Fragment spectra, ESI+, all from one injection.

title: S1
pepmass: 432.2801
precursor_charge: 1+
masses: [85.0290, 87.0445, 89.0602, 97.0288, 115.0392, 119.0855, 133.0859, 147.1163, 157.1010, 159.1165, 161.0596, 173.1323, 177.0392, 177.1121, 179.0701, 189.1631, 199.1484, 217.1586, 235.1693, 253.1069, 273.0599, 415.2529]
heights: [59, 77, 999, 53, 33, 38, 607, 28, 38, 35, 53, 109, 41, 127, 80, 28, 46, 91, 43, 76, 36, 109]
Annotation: [M+NH4]+ of C18H38O10, probably Nonaethylene glycol, OCCOCCOCCOCCOCCOCCOCCOCCOCCO. Estimated probability 0.83. Retention time: 3.0 min.
Chance of each structure for C18H38O10 [M+NH4]+: 0.83 Nonaethylene glycol, OCCOCCOCCOCCOCCOCCOCCOCCOCCO; 0.17 something else
Peak assignments: m/z 85.0290 C4H5O2+; m/z 87.0445 C4H7O2+; m/z 89.0602 C4H9O2+ (*CCOCCO); m/z 97.0288 C5H5O2+; m/z 133.0859 C6H13O3+ (*CCOCCOCCO); m/z 161.0596 C10H9O2+; m/z 173.1323 C13H17+; m/z 177.0392 C6H9O6+; m/z 177.1121 C8H17O4+ (*CCOCCOCCOCCO); m/z 179.0701 C10H11O3+; m/z 199.1484 C15H19+; m/z 217.1586 C15H21O+; m/z 235.1693 C15H23O2+; m/z 415.2529 C18H39O10+ (loss of NH3)

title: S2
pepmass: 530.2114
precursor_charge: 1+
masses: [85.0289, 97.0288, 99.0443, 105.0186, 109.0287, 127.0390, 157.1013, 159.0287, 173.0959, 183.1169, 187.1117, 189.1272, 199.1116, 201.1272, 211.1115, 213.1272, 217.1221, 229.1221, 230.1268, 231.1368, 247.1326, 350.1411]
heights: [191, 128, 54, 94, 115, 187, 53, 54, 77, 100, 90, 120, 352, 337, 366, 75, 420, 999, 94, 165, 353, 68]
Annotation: Fragments with one fitting formula: 173.0959 C12H13O+, 159.0287 C6H7O5+, 157.1013 C12H13+, 127.0390 C6H7O3+, 109.0287 C6H5O2+, 105.0186 C3H5O4+, 99.0443 C5H7O2+, 97.0288 C5H5O2+, 85.0289 C4H5O2+. Retention time: 3.0 min.

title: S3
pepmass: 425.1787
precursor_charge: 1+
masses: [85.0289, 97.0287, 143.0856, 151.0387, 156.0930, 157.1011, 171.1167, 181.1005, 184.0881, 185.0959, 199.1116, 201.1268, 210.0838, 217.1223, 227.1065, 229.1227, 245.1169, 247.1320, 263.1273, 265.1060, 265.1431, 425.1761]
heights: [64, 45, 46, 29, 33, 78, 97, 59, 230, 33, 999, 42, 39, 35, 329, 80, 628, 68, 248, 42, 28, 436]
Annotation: Mass differences fit C6H10O5 to 263.1273, C6H12O6 to 245.1169. Fragments with one fitting formula: 171.1167 C13H15+, 157.1011 C12H13+, 85.0289 C4H5O2+. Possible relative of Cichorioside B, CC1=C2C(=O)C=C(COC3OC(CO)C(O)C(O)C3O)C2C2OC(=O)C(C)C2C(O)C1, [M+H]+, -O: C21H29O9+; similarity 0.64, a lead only. Retention time: 3.0 min.

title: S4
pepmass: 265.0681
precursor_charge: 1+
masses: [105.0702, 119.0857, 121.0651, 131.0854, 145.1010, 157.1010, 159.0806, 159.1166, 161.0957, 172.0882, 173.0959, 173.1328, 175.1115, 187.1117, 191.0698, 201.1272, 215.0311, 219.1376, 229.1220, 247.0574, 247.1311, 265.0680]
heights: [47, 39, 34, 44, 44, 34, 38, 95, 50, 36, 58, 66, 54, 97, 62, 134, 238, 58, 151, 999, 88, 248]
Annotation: Ion C11H14NaO6+, likely [M+Na]+ of C11H14O6; structure open. This scan alone may not settle the call. Estimated probability 0.91. Retention time: 3.1 min.
Chance of each structure for C11H14O6 [M+Na]+: 0.08 COC(=O)C1=COC(O)C2C(C)=CC(O)C12O; 0.04 COC(=O)C1=COC(O)C2C(CO)=CCC12O (in silico); 0.88 something else
Peak assignments: m/z 105.0702 C8H9+; m/z 191.0698 C11H11O3+ (loss of H3NaO3); m/z 247.0574 C11H12NaO5+ (loss of H2O); m/z 265.0680 C11H14NaO6+ precursor

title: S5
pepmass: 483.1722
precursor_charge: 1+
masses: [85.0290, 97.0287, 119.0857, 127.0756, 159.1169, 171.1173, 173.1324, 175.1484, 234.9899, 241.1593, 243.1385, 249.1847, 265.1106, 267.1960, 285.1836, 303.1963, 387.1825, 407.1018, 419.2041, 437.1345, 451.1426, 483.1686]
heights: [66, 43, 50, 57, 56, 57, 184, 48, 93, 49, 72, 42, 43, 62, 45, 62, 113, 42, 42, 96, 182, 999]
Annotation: Fragments with one fitting formula: 173.1324 C13H17+, 171.1173 C13H15+, 159.1169 C12H15+, 127.0756 C7H11O2+, 119.0857 C9H11+, 97.0287 C5H5O2+. Retention time: 3.0 min.

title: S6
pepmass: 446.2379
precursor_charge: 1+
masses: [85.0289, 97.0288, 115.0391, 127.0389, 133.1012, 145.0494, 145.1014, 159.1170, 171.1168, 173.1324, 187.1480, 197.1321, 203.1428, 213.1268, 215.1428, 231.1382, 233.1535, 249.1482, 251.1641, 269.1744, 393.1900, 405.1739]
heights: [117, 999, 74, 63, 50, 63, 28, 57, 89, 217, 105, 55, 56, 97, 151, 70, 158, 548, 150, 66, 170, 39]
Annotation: Ion formula probably C21H36NO9+. Estimated probability 0.50. Retention time: 3.0 min.
Peak assignments: m/z 85.0289 C4H5O2+; m/z 97.0288 C5H5O2+; m/z 115.0391 C5H7O3+; m/z 127.0389 C6H7O3+; m/z 133.1012 C10H13+; m/z 145.0494 C6H9O4+; m/z 159.1170 C12H15+; m/z 171.1168 C13H15+; m/z 173.1324 C13H17+; m/z 187.1480 C14H19+; m/z 197.1321 C15H17+; m/z 203.1428 C14H19O+; m/z 213.1268 C15H17O+; m/z 215.1428 C15H19O+; m/z 231.1382 C15H19O2+; m/z 233.1535 C15H21O2+; m/z 249.1482 C15H21O3+; m/z 251.1641 C15H23O3+; m/z 269.1744 C15H25O4+; m/z 393.1900 C21H29O7+ (loss of 2 H2O + NH3)

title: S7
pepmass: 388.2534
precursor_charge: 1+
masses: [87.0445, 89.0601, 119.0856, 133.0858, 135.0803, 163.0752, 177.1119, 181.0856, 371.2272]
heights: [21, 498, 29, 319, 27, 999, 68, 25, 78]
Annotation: Tentatively Octaethylene glycol, OCCOCCOCCOCCOCCOCCOCCOCCO (C16H34O9, [M+NH4]+). Estimated probability 0.65. Retention time: 2.9 min.
Chance of each structure for C16H34O9 [M+NH4]+: 0.65 Octaethylene glycol, OCCOCCOCCOCCOCCOCCOCCOCCO; 0.35 something else
Peak assignments: m/z 89.0601 C4H9O2+; m/z 133.0858 C6H13O3+; m/z 163.0752 C10H11O2+; m/z 177.1119 C8H17O4+; m/z 371.2272 C16H35O9+ (loss of NH3)

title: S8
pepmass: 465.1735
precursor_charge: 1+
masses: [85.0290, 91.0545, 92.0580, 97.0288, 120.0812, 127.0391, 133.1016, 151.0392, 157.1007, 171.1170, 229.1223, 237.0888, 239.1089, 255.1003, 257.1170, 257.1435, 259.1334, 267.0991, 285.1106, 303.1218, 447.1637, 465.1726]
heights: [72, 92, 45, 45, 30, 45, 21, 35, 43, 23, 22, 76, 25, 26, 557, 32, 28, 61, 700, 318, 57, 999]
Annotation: Mass differences fit C6H10O5 to 303.1218, C6H12O6 to 285.1106. Fragments with one fitting formula: 127.0391 C6H7O3+, 97.0288 C5H5O2+, 91.0545 C7H7+, 85.0290 C4H5O2+. Ranked ion formulas (unconfirmed): C22H24F3N4O4+, score 0.13. Retention time: 3.0 min.

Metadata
Source: Stachytarpheta cayennensis
Acquired on: Q Exactive
Method: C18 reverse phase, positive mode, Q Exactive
Material: plant
Extract: methanol-water (4:1)
Latitude and longitude as deposited: 21.62 N, 158.01 W
Study: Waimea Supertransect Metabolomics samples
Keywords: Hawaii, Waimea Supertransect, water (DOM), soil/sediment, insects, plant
